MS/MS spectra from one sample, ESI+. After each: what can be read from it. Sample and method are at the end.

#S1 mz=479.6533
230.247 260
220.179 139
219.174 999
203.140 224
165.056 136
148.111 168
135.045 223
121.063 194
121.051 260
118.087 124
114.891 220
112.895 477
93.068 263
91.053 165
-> Fragments with one fitting formula: 121.051 C5H5N4+, 118.087 C5H12NO2+. RT = 11.0 min

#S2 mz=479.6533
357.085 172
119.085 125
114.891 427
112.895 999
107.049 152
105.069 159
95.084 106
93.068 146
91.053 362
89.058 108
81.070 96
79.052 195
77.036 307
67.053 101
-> Fragments with one fitting formula: 107.049 C7H7O+, 81.070 C6H9+. RT = 11.0 min

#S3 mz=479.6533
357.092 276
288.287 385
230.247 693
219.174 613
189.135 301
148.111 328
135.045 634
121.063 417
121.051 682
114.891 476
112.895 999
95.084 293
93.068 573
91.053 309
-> Fragments with one fitting formula: 121.051 C5H5N4+. RT = 11.0 min

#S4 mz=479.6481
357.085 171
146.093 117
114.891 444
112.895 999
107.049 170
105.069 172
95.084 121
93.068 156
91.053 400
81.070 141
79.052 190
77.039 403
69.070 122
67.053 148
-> Fragments with one fitting formula: 107.049 C7H7O+, 81.070 C6H9+, 77.039 C6H5+, 69.070 C5H9+. RT = 11.0 min

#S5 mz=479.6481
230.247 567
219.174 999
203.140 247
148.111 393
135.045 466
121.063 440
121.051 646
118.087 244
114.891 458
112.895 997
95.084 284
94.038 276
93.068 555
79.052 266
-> Fragments with one fitting formula: 121.051 C5H5N4+, 118.087 C5H12NO2+. RT = 11.0 min

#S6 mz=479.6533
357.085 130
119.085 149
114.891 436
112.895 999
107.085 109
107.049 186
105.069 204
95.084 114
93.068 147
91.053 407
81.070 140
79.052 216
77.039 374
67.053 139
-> Fragments with one fitting formula: 107.049 C7H7O+, 81.070 C6H9+, 77.039 C6H5+. RT = 11.0 min

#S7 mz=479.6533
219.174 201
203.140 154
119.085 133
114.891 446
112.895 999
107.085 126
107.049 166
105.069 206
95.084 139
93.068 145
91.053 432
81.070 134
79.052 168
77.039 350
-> Fragments with one fitting formula: 107.049 C7H7O+, 81.070 C6H9+, 77.039 C6H5+. RT = 11.0 min

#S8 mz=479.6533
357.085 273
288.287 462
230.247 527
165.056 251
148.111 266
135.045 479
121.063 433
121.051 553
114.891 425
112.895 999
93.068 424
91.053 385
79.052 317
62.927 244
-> Fragments with one fitting formula: 121.051 C5H5N4+. RT = 11.0 min

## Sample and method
Species named by the depositors: Water
Material: drinking water passive sampler extract
Method: in-house method, reversed-phase LC-HRMS
